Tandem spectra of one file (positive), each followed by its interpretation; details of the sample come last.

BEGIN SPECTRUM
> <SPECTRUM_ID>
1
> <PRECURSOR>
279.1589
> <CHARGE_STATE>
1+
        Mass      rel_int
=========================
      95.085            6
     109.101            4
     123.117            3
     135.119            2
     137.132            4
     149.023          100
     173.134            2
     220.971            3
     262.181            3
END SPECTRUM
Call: Tentatively Dibutyl phthalate, CCCCOC(=O)c1ccccc1C(=O)OCCCC or a related isomer (C16H22O4, [M+H]+). Likely class: Benzene and substituted derivatives. tR 767 s.
Assigned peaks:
m/z 95.085 C7H11+
m/z 149.023 C8H5O3+
Structure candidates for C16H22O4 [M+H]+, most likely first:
Dibutyl phthalate, CCCCOC(=O)c1ccccc1C(=O)OCCCC (0.51)
Diisobutyl phthalate, CC(C)COC(=O)c1ccccc1C(=O)OCC(C)C (0.07)
MEHP, CCCCC(CC)COC(=O)c1ccccc1C(=O)O (0.05)
none of these (0.37)

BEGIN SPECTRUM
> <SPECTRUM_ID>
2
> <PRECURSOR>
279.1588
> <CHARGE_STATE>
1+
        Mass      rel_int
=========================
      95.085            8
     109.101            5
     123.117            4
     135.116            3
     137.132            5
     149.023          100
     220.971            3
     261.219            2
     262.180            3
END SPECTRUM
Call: Tentatively Dibutyl phthalate, CCCCOC(=O)c1ccccc1C(=O)OCCCC or a related isomer (C16H22O4, [M+H]+). Likely class: Benzene and substituted derivatives. tR 747 s.
Assigned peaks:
m/z 95.085 C7H11+
m/z 109.101 C8H13+
m/z 123.117 C9H15+
m/z 137.132 C10H17+
m/z 149.023 C8H5O3+
Structure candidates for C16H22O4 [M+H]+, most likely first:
Dibutyl phthalate, CCCCOC(=O)c1ccccc1C(=O)OCCCC (0.51)
Diisobutyl phthalate, CC(C)COC(=O)c1ccccc1C(=O)OCC(C)C (0.07)
MEHP, CCCCC(CC)COC(=O)c1ccccc1C(=O)O (0.05)
none of these (0.37)

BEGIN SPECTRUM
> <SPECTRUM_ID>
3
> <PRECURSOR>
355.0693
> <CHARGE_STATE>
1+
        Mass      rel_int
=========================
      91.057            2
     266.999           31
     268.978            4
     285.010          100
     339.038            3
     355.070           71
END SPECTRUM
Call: Reads as siloxane background ion. tR 722 s.

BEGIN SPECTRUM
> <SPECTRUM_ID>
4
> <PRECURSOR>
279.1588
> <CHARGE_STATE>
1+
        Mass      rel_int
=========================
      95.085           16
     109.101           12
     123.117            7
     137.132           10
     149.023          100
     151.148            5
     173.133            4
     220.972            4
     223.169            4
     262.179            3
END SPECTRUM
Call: Ion C16H23O4+, likely [M+H]+ of C16H22O4; structure open. Likely class: Benzene and substituted derivatives. tR 713 s.
Assigned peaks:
m/z 95.085 C7H11+
m/z 109.101 C8H13+
m/z 123.117 C9H15+
m/z 137.132 C10H17+
m/z 149.023 C8H5O3+
m/z 151.148 C11H19+
Structure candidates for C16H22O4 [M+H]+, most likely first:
Dibutyl phthalate, CCCCOC(=O)c1ccccc1C(=O)OCCCC (0.30)
Diisobutyl phthalate, CC(C)COC(=O)c1ccccc1C(=O)OCC(C)C (0.07)
MEHP, CCCCC(CC)COC(=O)c1ccccc1C(=O)O (0.05)
none of these (0.58)

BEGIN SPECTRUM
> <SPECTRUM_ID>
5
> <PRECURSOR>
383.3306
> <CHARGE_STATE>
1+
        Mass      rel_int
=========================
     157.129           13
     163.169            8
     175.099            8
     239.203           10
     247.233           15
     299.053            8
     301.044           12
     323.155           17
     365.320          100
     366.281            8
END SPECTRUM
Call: Ion formula probably C27H43O+. tR 777 s.
Assigned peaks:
m/z 365.320 C27H41+
Structure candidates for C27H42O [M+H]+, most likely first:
7-dehydrodesmosterol, CC(C)=CCCC(C)C1CCC2C3=CC=C4CC(O)CCC4(C)C3CCC21C (0.35)
CC(C)CCCC(C)C1CCC2C3=CC=C4CC(O)CCC4(C)C3=CCC21C (0.04)
none of these (0.61)

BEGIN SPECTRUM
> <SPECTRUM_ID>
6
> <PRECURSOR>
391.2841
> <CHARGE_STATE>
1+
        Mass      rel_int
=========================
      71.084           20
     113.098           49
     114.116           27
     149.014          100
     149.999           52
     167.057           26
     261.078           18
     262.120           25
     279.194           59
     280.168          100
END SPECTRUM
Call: Ion formula probably C24H39O4+. Some main peaks are unassigned, so the spectrum may be mixed. tR 684 s.

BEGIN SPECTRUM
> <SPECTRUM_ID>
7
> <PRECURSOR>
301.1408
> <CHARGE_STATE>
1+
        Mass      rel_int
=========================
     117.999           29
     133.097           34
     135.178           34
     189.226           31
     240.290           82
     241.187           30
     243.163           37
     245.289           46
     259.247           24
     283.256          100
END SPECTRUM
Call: Ion formula probably C16H22NaO4+. A better scan would help confirm this. Some main peaks are unassigned, so the spectrum may be mixed. tR 813 s.

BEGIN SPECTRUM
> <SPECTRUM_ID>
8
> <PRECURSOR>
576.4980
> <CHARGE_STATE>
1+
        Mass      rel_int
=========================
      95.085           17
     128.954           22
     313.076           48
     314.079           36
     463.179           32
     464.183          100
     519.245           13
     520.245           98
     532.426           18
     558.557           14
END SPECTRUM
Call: Ion formula probably C36H66NO4+. A better scan would help confirm this. Some main peaks are unassigned, so the spectrum may be mixed. tR 751 s.

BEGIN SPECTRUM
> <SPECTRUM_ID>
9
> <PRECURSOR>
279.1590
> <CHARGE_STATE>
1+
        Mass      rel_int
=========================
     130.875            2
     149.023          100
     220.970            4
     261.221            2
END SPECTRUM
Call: Ion C16H23O4+, likely [M+H]+ of C16H22O4; structure open. Likely class: Benzene and substituted derivatives. A better scan would help confirm this. tR 811 s.
Assigned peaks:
m/z 149.023 C8H5O3+
Structure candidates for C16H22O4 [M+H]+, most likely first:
Dibutyl phthalate, CCCCOC(=O)c1ccccc1C(=O)OCCCC (0.27)
Diisobutyl phthalate, CC(C)COC(=O)c1ccccc1C(=O)OCC(C)C (0.06)
Octyl hydrogen phthalate, CCCCCCCCOC(=O)c1ccccc1C(=O)O (0.06)
none of these (0.61)

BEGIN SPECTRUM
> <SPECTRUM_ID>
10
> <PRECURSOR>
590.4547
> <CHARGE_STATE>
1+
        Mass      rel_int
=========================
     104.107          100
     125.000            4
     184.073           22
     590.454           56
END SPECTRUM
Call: A weak lead: LPC O-24:2, C32H64NO6P, [M+H]+. tR 769 s.
Assigned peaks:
m/z 104.107 C5H14NO+
m/z 184.073 C5H15NO4P+
m/z 590.454 precursor

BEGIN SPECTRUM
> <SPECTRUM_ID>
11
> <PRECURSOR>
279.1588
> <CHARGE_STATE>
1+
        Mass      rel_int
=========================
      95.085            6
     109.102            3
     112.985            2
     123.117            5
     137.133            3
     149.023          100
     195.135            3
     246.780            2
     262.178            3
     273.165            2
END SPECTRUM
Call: Tentatively Dibutyl phthalate, CCCCOC(=O)c1ccccc1C(=O)OCCCC or a related isomer (C16H22O4, [M+H]+). Likely class: Benzene and substituted derivatives. tR 779 s.
Assigned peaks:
m/z 95.085 C7H11+
m/z 123.117 C9H15+
m/z 149.023 C8H5O3+
Structure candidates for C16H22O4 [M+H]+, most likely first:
Dibutyl phthalate, CCCCOC(=O)c1ccccc1C(=O)OCCCC (0.51)
Diisobutyl phthalate, CC(C)COC(=O)c1ccccc1C(=O)OCC(C)C (0.07)
MEHP, CCCCC(CC)COC(=O)c1ccccc1C(=O)O (0.05)
none of these (0.37)

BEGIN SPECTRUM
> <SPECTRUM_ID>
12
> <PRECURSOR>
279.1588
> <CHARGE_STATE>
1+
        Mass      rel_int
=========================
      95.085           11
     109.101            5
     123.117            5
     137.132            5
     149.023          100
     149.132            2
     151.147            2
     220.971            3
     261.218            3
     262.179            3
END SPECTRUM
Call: Tentatively Dibutyl phthalate, CCCCOC(=O)c1ccccc1C(=O)OCCCC or a related isomer (C16H22O4, [M+H]+). Likely class: Benzene and substituted derivatives. tR 704 s.
Assigned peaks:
m/z 95.085 C7H11+
m/z 109.101 C8H13+
m/z 123.117 C9H15+
m/z 137.132 C10H17+
m/z 149.023 C8H5O3+
Structure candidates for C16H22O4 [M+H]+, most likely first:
Dibutyl phthalate, CCCCOC(=O)c1ccccc1C(=O)OCCCC (0.51)
Diisobutyl phthalate, CC(C)COC(=O)c1ccccc1C(=O)OCC(C)C (0.07)
MEHP, CCCCC(CC)COC(=O)c1ccccc1C(=O)O (0.05)
none of these (0.37)

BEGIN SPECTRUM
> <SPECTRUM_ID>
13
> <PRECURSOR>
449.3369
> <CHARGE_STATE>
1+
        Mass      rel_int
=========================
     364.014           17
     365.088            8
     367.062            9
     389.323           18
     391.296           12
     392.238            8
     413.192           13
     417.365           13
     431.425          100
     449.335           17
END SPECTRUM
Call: Ion formula probably C26H45N2O4+. A better scan would help confirm this. Some main peaks are unassigned, so the spectrum may be mixed. tR 688 s.

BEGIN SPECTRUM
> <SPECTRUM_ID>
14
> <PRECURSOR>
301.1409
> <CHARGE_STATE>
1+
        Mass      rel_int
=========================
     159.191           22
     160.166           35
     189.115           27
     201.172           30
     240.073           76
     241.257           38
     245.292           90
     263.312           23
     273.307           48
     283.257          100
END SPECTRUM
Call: The ion is C16H22NaO4+. Another ion of the same compound would help confirm this. Some main peaks are unassigned, so the spectrum may be mixed. tR 774 s.

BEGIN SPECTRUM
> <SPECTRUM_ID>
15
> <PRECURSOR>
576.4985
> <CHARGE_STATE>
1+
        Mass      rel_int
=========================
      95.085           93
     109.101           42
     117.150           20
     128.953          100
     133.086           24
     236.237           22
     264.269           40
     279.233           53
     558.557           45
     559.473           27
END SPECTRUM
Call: Ion formula probably C36H66NO4+. tR 782 s.

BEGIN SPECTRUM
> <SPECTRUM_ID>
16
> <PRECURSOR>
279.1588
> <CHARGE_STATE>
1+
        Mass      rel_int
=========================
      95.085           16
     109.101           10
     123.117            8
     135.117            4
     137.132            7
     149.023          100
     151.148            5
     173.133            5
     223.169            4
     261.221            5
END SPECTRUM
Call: Ion C16H23O4+, likely [M+H]+ of C16H22O4; structure open. Likely class: Benzene and substituted derivatives. tR 723 s.
Assigned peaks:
m/z 95.085 C7H11+
m/z 109.101 C8H13+
m/z 123.117 C9H15+
m/z 135.117 C10H15+
m/z 137.132 C10H17+
m/z 149.023 C8H5O3+
m/z 151.148 C11H19+
m/z 173.133 C13H17+
m/z 223.169 C14H23O2+
Structure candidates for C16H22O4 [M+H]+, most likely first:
Dibutyl phthalate, CCCCOC(=O)c1ccccc1C(=O)OCCCC (0.30)
Diisobutyl phthalate, CC(C)COC(=O)c1ccccc1C(=O)OCC(C)C (0.07)
MEHP, CCCCC(CC)COC(=O)c1ccccc1C(=O)O (0.05)
none of these (0.58)

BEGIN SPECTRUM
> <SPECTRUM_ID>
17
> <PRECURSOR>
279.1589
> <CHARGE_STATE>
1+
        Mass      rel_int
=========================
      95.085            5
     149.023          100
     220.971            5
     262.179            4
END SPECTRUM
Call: Ion C16H23O4+, likely [M+H]+ of C16H22O4; structure open. Likely class: Benzene and substituted derivatives. tR 799 s.
Assigned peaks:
m/z 95.085 C7H11+
m/z 149.023 C8H5O3+
Structure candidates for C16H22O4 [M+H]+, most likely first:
Dibutyl phthalate, CCCCOC(=O)c1ccccc1C(=O)OCCCC (0.30)
Diisobutyl phthalate, CC(C)COC(=O)c1ccccc1C(=O)OCC(C)C (0.11)
MEHP, CCCCC(CC)COC(=O)c1ccccc1C(=O)O (0.08)
Octyl hydrogen phthalate, CCCCCCCCOC(=O)c1ccccc1C(=O)O (0.05)
none of these (0.46)

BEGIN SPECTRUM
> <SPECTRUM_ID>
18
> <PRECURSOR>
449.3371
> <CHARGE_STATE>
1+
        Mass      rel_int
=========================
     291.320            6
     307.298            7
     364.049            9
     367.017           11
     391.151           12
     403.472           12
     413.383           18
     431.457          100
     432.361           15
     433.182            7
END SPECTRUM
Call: Ion formula probably C26H45N2O4+. A better scan would help confirm this. Some main peaks are unassigned, so the spectrum may be mixed. tR 699 s.

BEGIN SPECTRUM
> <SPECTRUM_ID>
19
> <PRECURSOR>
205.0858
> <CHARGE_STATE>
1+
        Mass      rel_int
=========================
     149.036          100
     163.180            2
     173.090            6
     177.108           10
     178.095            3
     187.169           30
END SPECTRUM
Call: Ion formula probably C12H13O3+. A better scan would help confirm this. Some main peaks are unassigned, so the spectrum may be mixed. tR 737 s.

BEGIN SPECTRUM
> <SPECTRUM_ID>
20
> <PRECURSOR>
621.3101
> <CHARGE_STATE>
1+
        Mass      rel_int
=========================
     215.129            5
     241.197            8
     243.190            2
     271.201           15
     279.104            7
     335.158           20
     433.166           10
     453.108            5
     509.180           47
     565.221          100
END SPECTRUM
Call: The ion is C33H51O7P2+. A better scan would help confirm this. Some main peaks are unassigned, so the spectrum may be mixed. tR 736 s.

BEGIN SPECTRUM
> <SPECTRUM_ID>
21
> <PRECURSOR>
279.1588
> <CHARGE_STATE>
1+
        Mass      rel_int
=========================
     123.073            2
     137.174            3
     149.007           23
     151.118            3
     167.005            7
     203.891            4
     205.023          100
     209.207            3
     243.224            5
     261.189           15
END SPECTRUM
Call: The ion is C16H23O4+. A better scan would help confirm this. Some main peaks are unassigned, so the spectrum may be mixed. tR 724 s.

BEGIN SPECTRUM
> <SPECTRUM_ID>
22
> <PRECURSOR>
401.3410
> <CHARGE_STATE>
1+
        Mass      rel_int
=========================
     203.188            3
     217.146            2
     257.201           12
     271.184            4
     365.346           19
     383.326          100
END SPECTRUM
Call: The ion is C27H45O2+. A better scan would help confirm this. tR 695 s.

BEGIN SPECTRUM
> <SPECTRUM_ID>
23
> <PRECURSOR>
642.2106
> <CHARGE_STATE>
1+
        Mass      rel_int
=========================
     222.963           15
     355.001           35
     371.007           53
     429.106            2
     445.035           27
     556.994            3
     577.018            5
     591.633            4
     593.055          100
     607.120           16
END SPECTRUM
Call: Reads as siloxane background ion. A better scan would help confirm this. tR 791 s.

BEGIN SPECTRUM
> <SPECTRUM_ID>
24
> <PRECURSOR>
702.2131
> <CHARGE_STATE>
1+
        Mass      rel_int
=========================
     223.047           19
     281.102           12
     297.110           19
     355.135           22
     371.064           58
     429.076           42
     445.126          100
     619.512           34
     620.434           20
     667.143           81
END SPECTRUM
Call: Reads as siloxane background ion. A better scan would help confirm this. tR 727 s.

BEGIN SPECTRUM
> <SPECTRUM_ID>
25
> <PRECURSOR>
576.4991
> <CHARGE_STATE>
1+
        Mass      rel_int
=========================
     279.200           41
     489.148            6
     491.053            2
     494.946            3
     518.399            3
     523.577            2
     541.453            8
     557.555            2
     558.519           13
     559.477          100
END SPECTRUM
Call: Ion formula probably C36H66NO4+. A better scan would help confirm this. tR 765 s.

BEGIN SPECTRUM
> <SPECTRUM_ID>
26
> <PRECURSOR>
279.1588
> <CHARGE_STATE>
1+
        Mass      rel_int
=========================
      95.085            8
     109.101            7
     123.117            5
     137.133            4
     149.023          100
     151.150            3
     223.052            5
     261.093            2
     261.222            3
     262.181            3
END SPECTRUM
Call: Tentatively Dibutyl phthalate, CCCCOC(=O)c1ccccc1C(=O)OCCCC or a related isomer (C16H22O4, [M+H]+). tR 734 s.
Assigned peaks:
m/z 95.085 C7H11+
m/z 109.101 C8H13+
m/z 123.117 C9H15+
m/z 137.133 C10H17+
m/z 149.023 C8H5O3+
Structure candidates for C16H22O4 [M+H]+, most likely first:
Dibutyl phthalate, CCCCOC(=O)c1ccccc1C(=O)OCCCC (0.51)
Diisobutyl phthalate, CC(C)COC(=O)c1ccccc1C(=O)OCC(C)C (0.07)
MEHP, CCCCC(CC)COC(=O)c1ccccc1C(=O)O (0.05)
none of these (0.37)

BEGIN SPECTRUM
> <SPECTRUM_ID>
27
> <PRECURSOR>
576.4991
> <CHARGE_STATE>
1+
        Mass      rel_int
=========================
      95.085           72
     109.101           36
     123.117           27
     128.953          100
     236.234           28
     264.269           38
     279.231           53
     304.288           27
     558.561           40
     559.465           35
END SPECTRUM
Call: Ion formula probably C36H66NO4+. A better scan would help confirm this. tR 764 s.

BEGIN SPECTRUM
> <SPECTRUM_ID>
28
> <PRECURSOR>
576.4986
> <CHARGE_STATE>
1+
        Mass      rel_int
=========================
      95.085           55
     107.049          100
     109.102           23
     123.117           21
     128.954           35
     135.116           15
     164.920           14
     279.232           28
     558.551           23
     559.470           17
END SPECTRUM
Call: Ion formula probably C36H66NO4+. A better scan would help confirm this. tR 731 s.
Assigned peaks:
m/z 95.085 C7H11+
m/z 107.049 C7H7O+
m/z 109.102 C8H13+
m/z 123.117 C9H15+
m/z 135.116 C10H15+
m/z 279.232 C18H31O2+
m/z 559.470 C36H63O4+

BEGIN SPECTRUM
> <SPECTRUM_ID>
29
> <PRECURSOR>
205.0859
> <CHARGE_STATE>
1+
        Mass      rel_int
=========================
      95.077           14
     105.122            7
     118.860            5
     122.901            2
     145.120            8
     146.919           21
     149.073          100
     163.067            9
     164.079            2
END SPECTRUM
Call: Ion formula probably C12H13O3+. A better scan would help confirm this. Some main peaks are unassigned, so the spectrum may be mixed. tR 781 s.

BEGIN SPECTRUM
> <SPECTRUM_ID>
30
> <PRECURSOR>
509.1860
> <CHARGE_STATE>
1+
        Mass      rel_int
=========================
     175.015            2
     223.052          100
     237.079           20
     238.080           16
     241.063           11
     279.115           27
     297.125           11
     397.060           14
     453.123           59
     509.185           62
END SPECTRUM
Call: Reads as metal adduct ion. tR 744 s.

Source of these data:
Sample origin: Homo sapiens
Acquired on: LTQ Velos ETD
Material: blood plasma
Clinical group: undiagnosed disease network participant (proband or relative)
Method: LC-MS/MS lipidomics positive mode
Project: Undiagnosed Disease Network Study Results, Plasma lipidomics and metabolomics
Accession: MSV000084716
